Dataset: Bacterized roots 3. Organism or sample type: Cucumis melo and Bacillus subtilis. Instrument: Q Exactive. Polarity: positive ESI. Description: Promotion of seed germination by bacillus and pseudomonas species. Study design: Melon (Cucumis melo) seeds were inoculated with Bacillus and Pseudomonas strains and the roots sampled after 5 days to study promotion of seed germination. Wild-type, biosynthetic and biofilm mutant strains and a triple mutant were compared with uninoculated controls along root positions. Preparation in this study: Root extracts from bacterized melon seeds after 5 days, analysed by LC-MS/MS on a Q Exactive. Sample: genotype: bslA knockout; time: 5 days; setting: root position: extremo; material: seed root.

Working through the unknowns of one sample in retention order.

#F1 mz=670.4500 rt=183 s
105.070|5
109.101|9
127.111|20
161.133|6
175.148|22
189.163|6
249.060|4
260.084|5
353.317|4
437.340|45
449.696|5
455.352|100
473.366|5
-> C36H64NO10+; most likely C36H60O10 as [M+NH4]+. No structure assigned. Much of the strong signal is not assigned to this ion.

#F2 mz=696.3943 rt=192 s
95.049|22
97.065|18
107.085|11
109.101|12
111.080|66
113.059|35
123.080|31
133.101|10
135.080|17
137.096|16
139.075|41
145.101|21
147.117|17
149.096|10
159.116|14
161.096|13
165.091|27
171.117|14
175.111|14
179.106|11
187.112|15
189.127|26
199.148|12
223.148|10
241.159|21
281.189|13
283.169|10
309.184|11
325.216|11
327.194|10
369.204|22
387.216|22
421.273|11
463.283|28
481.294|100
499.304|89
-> C36H58NO12+; most likely C36H54O12 as [M+NH4]+. No structure assigned. Likely class: Steroids and steroid derivatives. Estimated probability 0.96.
Peaks:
499.304 C30H43O6+
387.216 C23H31O5+
369.204 C23H29O4+
327.194 C21H27O3+
325.216 C22H29O2+
309.184 C21H25O2+
283.169 C19H23O2+
281.189 C20H25O+
241.159 C17H21O+
223.148 C17H19+
199.148 C15H19+
189.127 C13H17O+
187.112 C13H15O+
179.106 C11H15O2+
175.111 C12H15O+
171.117 C13H15+
165.091 C10H13O2+
161.096 C11H13O+
159.116 C12H15+
149.096 C10H13O+
147.117 C11H15+
145.101 C11H13+
139.075 C8H11O2+
137.096 C9H13O+
135.080 C9H11O+
133.101 C10H13+
123.080 C8H11O+
113.059 C6H9O2+
111.080 C7H11O+
109.101 C8H13+
107.085 C8H11+
97.065 C6H9O+
95.049 C6H7O+
Ranked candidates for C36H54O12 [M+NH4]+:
arvenin III, CC(C)(O)C=CC(=O)C(C)(O)C1C(O)CC2(C)C3CC=C4C(CC(OC5OC(CO)C(O)C(O)C5O)C(=O)C4(C)C)C3(C)C(=O)CC12C: 12%
other: 88%

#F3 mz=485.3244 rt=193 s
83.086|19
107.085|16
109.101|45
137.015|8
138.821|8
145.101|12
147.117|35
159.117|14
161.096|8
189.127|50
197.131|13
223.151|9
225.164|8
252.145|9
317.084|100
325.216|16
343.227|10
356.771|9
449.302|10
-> C30H45O5+; most likely C30H44O5 as [M+H]+. No structure assigned. Estimated probability 0.75.
Peaks:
343.227 C22H31O3+
325.216 C22H29O2+
225.164 C17H21+
189.127 C13H17O+
161.096 C11H13O+
159.117 C12H15+
147.117 C11H15+
145.101 C11H13+
109.101 C8H13+
107.085 C8H11+
83.086 C6H11+

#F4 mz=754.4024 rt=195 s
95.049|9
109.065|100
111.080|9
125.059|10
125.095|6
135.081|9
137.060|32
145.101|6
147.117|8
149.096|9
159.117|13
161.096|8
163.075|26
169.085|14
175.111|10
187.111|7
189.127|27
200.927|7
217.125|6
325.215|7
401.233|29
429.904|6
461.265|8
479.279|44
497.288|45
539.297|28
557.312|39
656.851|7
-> C38H60NO14+; most likely C38H56O14 as [M+NH4]+. No structure assigned. Estimated probability 0.84.
Peaks:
557.312 C32H45O8+
497.288 C30H41O6+
401.233 C24H33O5+
325.215 C22H29O2+
189.127 C13H17O+
187.111 C13H15O+
175.111 C12H15O+
169.085 C9H13O3+
163.075 C10H11O2+
161.096 C11H13O+
159.117 C12H15+
149.096 C10H13O+
147.117 C11H15+
145.101 C11H13+
137.060 C8H9O2+
135.081 C9H11O+
125.059 C7H9O2+
111.080 C7H11O+
109.065 C7H9O+
95.049 C6H7O+

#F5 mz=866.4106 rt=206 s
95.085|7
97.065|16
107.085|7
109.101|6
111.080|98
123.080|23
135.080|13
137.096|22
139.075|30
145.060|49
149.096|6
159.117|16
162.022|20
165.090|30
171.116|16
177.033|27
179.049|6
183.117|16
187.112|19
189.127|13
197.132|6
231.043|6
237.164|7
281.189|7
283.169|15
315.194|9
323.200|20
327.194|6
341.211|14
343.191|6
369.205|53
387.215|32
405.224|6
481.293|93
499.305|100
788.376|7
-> Ion formula probably C42H64N3O14S+. Estimated probability 0.61.
Peaks:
788.376 C40H58N3O11S+ loss of C2H6O3
315.194 C20H27O3+
197.132 C15H17+
189.127 C13H17O+
187.112 C13H15O+
183.117 C14H15+
171.116 C13H15+
165.090 C10H13O2+
162.022 C5H8NO3S+
159.117 C12H15+
149.096 C10H13O+
145.060 C5H9N2O3+
139.075 C8H11O2+
137.096 C9H13O+
135.080 C9H11O+
123.080 C8H11O+
111.080 C7H11O+
109.101 C8H13+
107.085 C8H11+
97.065 C6H9O+
95.085 C7H11+
Ranked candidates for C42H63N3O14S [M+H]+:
CC(=O)OC(C)(C)C(CC(=O)C(C)(O)C1C(O)CC2(C)C3CC=C4C(CC(O)C(=O)C4(C)C)C3(C)C(=O)CC12C)SCC(NC(=O)CCC(N)C(=O)O)C(=O)NCC(=O)O (in silico): 15%
other: 85%

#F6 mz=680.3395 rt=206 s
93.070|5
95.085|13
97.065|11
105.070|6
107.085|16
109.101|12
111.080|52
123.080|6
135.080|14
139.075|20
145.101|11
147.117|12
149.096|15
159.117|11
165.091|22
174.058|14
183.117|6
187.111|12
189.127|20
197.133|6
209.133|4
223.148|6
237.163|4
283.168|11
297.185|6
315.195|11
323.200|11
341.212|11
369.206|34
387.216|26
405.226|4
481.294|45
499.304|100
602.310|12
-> Low-mass fragments fit 159.117 C12H15+, 149.096 C10H13O+, 147.117 C11H15+, 145.101 C11H13+, 135.080 C9H11O+, 109.101 C8H13+, 107.085 C8H11+, 105.070 C8H9+, 95.085 C7H11+, 93.070 C7H9+. No formula scored well. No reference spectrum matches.

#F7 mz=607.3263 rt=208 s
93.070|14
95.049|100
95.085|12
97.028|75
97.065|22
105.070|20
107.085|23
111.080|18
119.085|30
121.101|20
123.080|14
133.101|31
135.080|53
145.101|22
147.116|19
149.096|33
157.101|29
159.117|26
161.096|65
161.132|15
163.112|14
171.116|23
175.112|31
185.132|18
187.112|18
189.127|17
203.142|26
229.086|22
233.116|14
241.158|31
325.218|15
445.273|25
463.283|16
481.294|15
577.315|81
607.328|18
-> Ion formula probably C36H47O8+. This ion alone may not settle the call. Estimated probability 0.89.
Peaks:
607.328 precursor
577.315 C35H45O7+ loss of CH2O
481.294 C30H41O5+
463.283 C30H39O4+
445.273 C30H37O3+
325.218 C22H29O2+
241.158 C17H21O+
233.116 C14H17O3+
229.086 C14H13O3+
203.142 C14H19O+
189.127 C13H17O+
187.112 C13H15O+
185.132 C14H17+
175.112 C12H15O+
171.116 C13H15+
163.112 C11H15O+
161.132 C12H17+
161.096 C11H13O+
159.117 C12H15+
157.101 C12H13+
149.096 C10H13O+
147.116 C11H15+
145.101 C11H13+
135.080 C9H11O+
133.101 C10H13+
123.080 C8H11O+
121.101 C9H13+
119.085 C9H11+
111.080 C7H11O+
107.085 C8H11+
105.070 C8H9+
97.065 C6H9O+
97.028 C5H5O2+
95.085 C7H11+
95.049 C6H7O+
93.070 C7H9+

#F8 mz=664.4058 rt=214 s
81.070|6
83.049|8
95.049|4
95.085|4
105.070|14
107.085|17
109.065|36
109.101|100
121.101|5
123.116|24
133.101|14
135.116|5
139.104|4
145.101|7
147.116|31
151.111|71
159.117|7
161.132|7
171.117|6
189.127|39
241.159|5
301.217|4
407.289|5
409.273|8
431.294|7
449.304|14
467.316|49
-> C36H58NO10+; most likely C36H54O10 as [M+NH4]+. No structure assigned. Estimated probability 0.88.
Peaks:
467.316 C30H43O4+
409.273 C27H37O3+
301.217 C20H29O2+
241.159 C17H21O+
189.127 C13H17O+
171.117 C13H15+
161.132 C12H17+
159.117 C12H15+
151.111 C10H15O+
147.116 C11H15+
145.101 C11H13+
135.116 C10H15+
133.101 C10H13+
123.116 C9H15+
121.101 C9H13+
109.101 C8H13+
109.065 C7H9O+
107.085 C8H11+
105.070 C8H9+
95.085 C7H11+
95.049 C6H7O+
83.049 C5H7O+
81.070 C6H9+

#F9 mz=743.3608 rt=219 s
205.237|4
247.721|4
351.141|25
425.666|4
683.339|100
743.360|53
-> [M+Na]+ of C38H56O13; probably Cucurbitacin B 2-O-beta-D-glucoside, CC(=O)OC(C)(C)C=CC(=O)C(C)(O)C1C(O)CC2(C)C3CC=C4C(CC(OC5OC(CO)C(O)C(O)C5O)C(=O)C4(C)C)C3(C)C(=O)CC12C or a near isomer. Likely class: Steroids and steroid derivatives. Estimated probability 0.72.
Peaks:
743.360 precursor
683.339 C36H52NaO11+ loss of C2H4O2
351.141 C16H24NaO7+
Ranked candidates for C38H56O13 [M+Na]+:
Cucurbitacin B 2-O-beta-D-glucoside, CC(=O)OC(C)(C)C=CC(=O)C(C)(O)C1C(O)CC2(C)C3CC=C4C(CC(OC5OC(CO)C(O)C(O)C5O)C(=O)C4(C)C)C3(C)C(=O)CC12C: 39%
CC(=O)OC(C)(C)C=CC(=O)C(C)(O)C1C(O)CC2(C)C3CC=C4C(CC5OC6OC(CO)C(O)C(O)C6OC5(O)C4(C)C)C3(C)C(=O)CC12C: 6%
other: 55%

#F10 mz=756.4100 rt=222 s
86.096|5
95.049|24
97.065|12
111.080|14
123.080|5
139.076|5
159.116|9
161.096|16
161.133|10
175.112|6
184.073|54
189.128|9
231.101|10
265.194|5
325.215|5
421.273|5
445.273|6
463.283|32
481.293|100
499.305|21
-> Low-mass fragments fit 161.133 C12H17+, 159.116 C12H15+, 97.065 C6H9O+, 86.096 C5H12N+. Ranked ion formulas (unconfirmed): C45H58NO9+, score 0.31. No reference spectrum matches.

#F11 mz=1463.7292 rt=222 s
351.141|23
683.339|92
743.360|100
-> Ion formula probably C76H112NaO26+. Much of the strong signal is not assigned to this ion.

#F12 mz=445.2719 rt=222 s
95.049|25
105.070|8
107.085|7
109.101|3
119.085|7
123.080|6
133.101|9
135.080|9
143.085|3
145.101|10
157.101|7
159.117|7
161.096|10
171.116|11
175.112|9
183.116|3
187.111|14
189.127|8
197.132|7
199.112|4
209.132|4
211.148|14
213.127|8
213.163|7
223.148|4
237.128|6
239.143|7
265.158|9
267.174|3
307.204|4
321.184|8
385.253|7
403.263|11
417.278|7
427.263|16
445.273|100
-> Ion formula probably C30H37O3+. A better scan would help confirm this. Estimated probability 0.68.
Peaks:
445.273 precursor
427.263 C30H35O2+ loss of H2O
417.278 C29H37O2+ loss of CO
403.263 C28H35O2+ loss of C2H2O
385.253 C28H33O+ loss of C2H4O2
321.184 C22H25O2+
307.204 C22H27O+
267.174 C19H23O+
265.158 C19H21O+
239.143 C17H19O+
237.128 C17H17O+
223.148 C17H19+
213.163 C16H21+
213.127 C15H17O+
211.148 C16H19+
209.132 C16H17+
199.112 C14H15O+
197.132 C15H17+
189.127 C13H17O+
187.111 C13H15O+
183.116 C14H15+
175.112 C12H15O+
171.116 C13H15+
161.096 C11H13O+
159.117 C12H15+
157.101 C12H13+
145.101 C11H13+
143.085 C11H11+
135.080 C9H11O+
133.101 C10H13+
123.080 C8H11O+
119.085 C9H11+
109.101 C8H13+
107.085 C8H11+
105.070 C8H9+
95.049 C6H7O+

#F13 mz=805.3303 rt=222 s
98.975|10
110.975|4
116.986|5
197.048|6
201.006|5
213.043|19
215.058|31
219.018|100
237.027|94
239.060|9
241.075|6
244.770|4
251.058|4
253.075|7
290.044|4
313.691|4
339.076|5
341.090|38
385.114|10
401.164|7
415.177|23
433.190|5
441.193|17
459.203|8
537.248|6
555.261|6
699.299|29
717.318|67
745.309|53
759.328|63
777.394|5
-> Precursor loses CH2O2 to 759.328, C2H4O2 to 745.309. No formula scored well. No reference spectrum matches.

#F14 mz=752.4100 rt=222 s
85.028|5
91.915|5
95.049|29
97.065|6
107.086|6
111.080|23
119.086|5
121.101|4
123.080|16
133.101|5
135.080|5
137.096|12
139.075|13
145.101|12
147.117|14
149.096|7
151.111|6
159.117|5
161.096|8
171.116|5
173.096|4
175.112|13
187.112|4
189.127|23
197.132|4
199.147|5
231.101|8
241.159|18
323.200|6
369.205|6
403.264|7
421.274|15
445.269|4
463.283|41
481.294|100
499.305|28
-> Low-mass fragments fit 147.117 C11H15+, 145.101 C11H13+, 137.096 C9H13O+, 133.101 C10H13+, 107.086 C8H11+. No formula scored well. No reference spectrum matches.

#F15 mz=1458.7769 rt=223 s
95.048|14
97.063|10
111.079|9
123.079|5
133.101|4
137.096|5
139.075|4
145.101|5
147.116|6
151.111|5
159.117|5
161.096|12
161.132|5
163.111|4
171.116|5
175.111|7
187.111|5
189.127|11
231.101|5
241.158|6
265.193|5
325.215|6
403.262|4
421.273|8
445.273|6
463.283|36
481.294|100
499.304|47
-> Tentatively Cucurbitacin B 2-O-beta-D-glucoside, CC(=O)OC(C)(C)C=CC(=O)C(C)(O)C1C(O)CC2(C)C3CC=C4C(CC(OC5OC(CO)C(O)C(O)C5O)C(=O)C4(C)C)C3(C)C(=O)CC12C or a related isomer (C38H56O13, [2M+NH4]+). Likely class: Steroids and steroid derivatives. This ion alone may not settle the call. Estimated probability 0.69.
Peaks:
499.304 C30H43O6+
481.294 C30H41O5+
463.283 C30H39O4+
445.273 C30H37O3+
421.273 C28H37O3+
403.262 C28H35O2+
325.215 C22H29O2+
241.158 C17H21O+
231.101 C14H15O3+
189.127 C13H17O+
187.111 C13H15O+
175.111 C12H15O+
171.116 C13H15+
163.111 C11H15O+
161.132 C12H17+
161.096 C11H13O+
159.117 C12H15+
151.111 C10H15O+
147.116 C11H15+
145.101 C11H13+
139.075 C8H11O2+
137.096 C9H13O+
133.101 C10H13+

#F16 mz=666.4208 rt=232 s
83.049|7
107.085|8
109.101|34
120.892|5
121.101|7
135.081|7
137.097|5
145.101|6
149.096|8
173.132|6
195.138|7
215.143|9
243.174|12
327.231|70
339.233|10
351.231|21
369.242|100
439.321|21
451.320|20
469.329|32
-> C36H60NO10+; most likely C36H56O10 as [M+NH4]+. No structure assigned. Estimated probability 0.88.
Peaks:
469.329 C30H45O4+
439.321 C29H43O3+
369.242 C24H33O3+
351.231 C24H31O2+
339.233 C23H31O2+
327.231 C22H31O2+
243.174 C17H23O+
215.143 C15H19O+
195.138 C12H19O2+
173.132 C13H17+
149.096 C10H13O+
145.101 C11H13+
137.097 C9H13O+
135.081 C9H11O+
121.101 C9H13+
109.101 C8H13+
107.085 C8H11+
83.049 C5H7O+
